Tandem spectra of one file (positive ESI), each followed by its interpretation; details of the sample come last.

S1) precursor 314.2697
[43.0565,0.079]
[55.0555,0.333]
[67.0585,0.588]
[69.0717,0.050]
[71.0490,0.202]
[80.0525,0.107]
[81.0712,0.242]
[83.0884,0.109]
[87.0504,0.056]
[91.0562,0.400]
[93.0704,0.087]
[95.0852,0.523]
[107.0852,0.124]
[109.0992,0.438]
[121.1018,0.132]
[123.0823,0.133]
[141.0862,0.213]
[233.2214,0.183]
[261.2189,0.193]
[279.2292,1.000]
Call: Composition C18H36NO3+; not identified further. This scan alone may not settle the call. Eluted at 5.5 min.

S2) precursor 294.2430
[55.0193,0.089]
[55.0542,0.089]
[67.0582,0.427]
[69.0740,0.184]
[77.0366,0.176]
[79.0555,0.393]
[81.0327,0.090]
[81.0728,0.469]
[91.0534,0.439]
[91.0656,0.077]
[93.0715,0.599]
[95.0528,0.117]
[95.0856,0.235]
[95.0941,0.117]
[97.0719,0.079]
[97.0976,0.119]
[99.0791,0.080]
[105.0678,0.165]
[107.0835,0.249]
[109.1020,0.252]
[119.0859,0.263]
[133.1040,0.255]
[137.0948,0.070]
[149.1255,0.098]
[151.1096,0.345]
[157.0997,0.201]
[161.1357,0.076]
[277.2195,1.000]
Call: Composition C18H32NO2+; not identified further. This scan alone may not settle the call. Eluted at 5.5 min.

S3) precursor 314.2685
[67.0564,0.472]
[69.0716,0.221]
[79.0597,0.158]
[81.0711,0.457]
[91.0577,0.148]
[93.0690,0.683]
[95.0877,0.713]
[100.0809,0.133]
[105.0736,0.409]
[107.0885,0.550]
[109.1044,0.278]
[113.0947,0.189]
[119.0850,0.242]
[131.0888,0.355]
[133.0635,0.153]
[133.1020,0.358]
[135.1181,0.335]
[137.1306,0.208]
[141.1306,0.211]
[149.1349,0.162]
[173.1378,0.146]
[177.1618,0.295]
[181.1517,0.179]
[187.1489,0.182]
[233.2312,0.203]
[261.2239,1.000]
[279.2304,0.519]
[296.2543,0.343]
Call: Composition C18H36NO3+; not identified further. This scan alone may not settle the call. Some main peaks are unassigned, so the spectrum may be mixed. Eluted at 5.6 min.

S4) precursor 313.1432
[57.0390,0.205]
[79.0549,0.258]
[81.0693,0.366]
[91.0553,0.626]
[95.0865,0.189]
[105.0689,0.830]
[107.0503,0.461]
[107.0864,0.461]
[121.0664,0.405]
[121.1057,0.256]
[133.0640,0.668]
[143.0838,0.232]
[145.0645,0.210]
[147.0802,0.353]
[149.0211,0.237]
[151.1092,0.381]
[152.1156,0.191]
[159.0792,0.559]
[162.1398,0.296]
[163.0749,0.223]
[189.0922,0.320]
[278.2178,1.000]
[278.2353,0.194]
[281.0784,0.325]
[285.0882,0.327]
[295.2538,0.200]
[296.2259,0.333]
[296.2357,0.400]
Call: C19H21O4+; most likely C19H20O4 as [M+H]+. No structure assigned. Eluted at 5.6 min.

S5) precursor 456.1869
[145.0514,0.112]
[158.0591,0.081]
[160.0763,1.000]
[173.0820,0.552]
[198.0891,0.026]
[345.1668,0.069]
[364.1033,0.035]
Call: Unknown. Eluted at 5.6 min.

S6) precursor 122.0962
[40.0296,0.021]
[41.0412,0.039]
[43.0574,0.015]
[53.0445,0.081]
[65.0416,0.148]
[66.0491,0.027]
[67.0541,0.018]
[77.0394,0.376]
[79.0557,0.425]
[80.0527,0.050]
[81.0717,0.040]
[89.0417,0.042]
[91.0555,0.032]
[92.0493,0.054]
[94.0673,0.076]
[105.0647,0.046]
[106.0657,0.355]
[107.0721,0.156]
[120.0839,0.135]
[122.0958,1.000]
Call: Composition C8H12N+; not identified further. This scan alone may not settle the call. Eluted at 5.6 min.

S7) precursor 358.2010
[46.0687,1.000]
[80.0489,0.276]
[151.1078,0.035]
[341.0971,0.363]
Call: Tentative composition C21H28NO4+. Some main peaks are unassigned, so the spectrum may be mixed. Eluted at 5.6 min.

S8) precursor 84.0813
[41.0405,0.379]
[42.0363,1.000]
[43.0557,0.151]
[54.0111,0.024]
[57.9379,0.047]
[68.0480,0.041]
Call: Tentative composition C5H10N+. This ion alone may not settle the call. Some main peaks are unassigned, so the spectrum may be mixed. Eluted at 5.6 min.

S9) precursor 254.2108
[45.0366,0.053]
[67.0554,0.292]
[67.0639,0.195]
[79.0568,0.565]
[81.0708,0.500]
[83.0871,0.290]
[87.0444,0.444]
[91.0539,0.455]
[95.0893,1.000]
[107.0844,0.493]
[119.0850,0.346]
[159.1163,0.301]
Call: Composition C15H28NO2+; not identified further. Eluted at 5.6 min.
Fragment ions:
- 159.1163: C12H15+ (loss of C3H13NO2)
- 119.0850: C9H11+
- 107.0844: C8H11+
- 91.0539: C7H7+
- 87.0444: C4H7O2+
- 81.0708: C6H9+
- 67.0554: C5H7+

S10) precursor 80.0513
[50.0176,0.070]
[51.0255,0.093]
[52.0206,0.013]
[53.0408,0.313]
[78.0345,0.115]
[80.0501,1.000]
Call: Composition C5H6N+; not identified further. Eluted at 5.6 min.

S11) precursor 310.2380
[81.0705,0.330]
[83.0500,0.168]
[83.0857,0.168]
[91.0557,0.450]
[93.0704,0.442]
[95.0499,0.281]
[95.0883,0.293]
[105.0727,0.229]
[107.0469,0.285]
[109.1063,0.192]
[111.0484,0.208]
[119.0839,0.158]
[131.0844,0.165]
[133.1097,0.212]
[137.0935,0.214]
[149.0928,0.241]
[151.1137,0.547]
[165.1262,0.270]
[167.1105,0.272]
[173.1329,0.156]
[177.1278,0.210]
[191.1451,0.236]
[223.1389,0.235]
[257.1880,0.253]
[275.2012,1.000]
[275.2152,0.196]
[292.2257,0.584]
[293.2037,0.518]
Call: Composition C18H32NO3+; not identified further. Some main peaks are unassigned, so the spectrum may be mixed. Eluted at 5.6 min.

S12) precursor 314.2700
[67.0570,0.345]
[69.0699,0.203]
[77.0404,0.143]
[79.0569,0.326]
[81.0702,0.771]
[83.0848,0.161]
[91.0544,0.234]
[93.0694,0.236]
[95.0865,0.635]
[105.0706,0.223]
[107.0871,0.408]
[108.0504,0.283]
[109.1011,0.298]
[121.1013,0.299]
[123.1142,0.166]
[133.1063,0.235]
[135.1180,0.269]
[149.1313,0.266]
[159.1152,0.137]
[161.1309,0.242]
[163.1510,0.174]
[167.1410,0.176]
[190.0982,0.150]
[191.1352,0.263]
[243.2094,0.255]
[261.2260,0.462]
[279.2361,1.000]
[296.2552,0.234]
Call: Tentative composition C18H36NO3+. This scan alone may not settle the call. Eluted at 5.6 min.

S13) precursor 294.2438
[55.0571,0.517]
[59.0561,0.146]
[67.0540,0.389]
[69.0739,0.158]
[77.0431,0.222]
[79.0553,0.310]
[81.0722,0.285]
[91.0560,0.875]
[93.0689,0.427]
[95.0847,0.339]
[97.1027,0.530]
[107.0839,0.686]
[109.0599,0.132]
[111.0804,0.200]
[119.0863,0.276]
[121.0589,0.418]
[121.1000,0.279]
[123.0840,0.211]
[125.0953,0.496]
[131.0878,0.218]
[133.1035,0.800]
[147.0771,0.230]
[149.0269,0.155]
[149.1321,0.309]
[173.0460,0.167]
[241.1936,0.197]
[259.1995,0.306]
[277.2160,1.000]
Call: Tentative composition C18H32NO2+. Some main peaks are unassigned, so the spectrum may be mixed. Eluted at 5.7 min.

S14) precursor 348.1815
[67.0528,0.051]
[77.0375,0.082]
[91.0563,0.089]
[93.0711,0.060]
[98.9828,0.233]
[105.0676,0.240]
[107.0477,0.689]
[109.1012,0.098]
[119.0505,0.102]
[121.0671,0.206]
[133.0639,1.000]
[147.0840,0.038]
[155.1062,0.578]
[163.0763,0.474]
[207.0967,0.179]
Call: Composition C19H26NO5+; not identified further. This scan alone may not settle the call. Eluted at 5.7 min.
Possible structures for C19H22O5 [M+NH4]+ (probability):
- OCC(O)COc1ccc(Cc2ccc(OCC3CO3)cc2)cc1: 17%
- OCC(O)COc1ccccc1Cc1ccccc1OCC1CO1: 5%
- OCC(O)COc1ccccc1Cc1ccc(OCC2CO2)cc1: 5%
- other: 73%
Fragment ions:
- 163.0763: C10H11O2+
- 155.1062: C9H15O2+
- 133.0639: C9H9O+
- 109.1012: C8H13+
- 77.0375: C6H5+

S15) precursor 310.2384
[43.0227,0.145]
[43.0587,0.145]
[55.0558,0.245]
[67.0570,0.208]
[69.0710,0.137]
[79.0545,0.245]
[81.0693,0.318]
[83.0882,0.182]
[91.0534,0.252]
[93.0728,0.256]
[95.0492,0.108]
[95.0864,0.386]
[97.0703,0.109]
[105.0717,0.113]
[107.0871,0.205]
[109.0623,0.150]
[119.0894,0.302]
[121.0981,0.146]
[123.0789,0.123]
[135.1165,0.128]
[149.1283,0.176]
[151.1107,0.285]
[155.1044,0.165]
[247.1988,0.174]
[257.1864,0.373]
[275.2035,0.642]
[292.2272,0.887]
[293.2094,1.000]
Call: Composition C18H32NO3+; not identified further. This scan alone may not settle the call. Eluted at 5.7 min.

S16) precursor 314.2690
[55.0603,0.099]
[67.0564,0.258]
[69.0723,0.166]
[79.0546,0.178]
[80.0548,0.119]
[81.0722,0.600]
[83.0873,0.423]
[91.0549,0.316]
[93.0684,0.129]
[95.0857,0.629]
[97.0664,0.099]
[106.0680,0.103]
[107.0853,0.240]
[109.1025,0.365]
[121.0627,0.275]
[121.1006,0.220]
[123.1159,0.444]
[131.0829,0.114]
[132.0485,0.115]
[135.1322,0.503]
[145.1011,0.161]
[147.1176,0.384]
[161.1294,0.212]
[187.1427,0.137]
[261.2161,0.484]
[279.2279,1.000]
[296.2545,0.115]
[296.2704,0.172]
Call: Composition C18H36NO3+; not identified further. This scan alone may not settle the call. Eluted at 5.7 min.

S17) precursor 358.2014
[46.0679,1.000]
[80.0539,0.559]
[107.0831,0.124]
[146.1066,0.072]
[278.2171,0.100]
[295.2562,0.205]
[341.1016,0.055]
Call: Tentative composition C21H28NO4+. This scan alone may not settle the call. Some main peaks are unassigned, so the spectrum may be mixed. Eluted at 5.7 min.

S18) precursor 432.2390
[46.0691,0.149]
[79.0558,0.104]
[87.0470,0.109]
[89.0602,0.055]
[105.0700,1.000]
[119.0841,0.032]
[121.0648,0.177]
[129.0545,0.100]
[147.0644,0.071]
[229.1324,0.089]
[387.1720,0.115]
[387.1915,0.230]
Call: Tentative composition C24H34NO6+. Eluted at 5.7 min.
Possible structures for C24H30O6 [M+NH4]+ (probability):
- Cc1ccc(C2OC3COC(c4ccc(C(C)C)cc4)OC3C(C(O)CO)O2)cc1 (in silico): 11%
- other: 89%
Fragment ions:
- 147.0644: C6H11O4+
- 129.0545: C6H9O3+
- 121.0648: C8H9O+
- 105.0700: C8H9+

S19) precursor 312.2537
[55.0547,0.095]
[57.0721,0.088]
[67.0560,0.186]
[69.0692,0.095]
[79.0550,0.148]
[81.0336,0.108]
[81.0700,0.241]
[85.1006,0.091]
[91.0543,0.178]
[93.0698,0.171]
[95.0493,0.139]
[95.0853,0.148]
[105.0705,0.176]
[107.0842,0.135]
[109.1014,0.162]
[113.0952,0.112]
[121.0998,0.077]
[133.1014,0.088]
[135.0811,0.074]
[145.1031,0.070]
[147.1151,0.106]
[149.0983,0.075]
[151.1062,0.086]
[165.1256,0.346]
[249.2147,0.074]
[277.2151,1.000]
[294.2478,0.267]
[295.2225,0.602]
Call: C18H34NO3+; most likely C18H30O3 as [M+NH4]+. No structure assigned. Eluted at 5.7 min.
Possible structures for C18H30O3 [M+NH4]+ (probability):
- 8-(5-hexylfuran-2-yl)octanoic acid, CCCCCCc1ccc(CCCCCCCC(=O)O)o1: 42%
- 5-pentyl-2-furannonanoic acid, CCCCCc1ccc(CCCCCCCCC(=O)O)o1: 4%
- other: 54%
Fragment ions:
- 277.2151: C18H29O2+ (loss of H2O + NH3)
- 135.0811: C9H11O+
- 133.1014: C10H13+
- 113.0952: C7H13O+
- 109.1014: C8H13+
- 105.0705: C8H9+
- 95.0853: C7H11+
- 95.0493: C6H7O+
- 93.0698: C7H9+
- 91.0543: C7H7+
- 85.1006: C6H13+
- 81.0700: C6H9+
- 81.0336: C5H5O+
- 79.0550: C6H7+
- 69.0692: C5H9+
- 55.0547: C4H7+

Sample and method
Source given for the study: unidentified soil organisms
Mass spectrometer: TripleTOF 5600
Study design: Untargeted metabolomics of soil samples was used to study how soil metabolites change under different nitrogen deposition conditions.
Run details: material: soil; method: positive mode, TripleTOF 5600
Project: Nitrogen deposition soil samples
Keywords: untargeted soil metabolomics
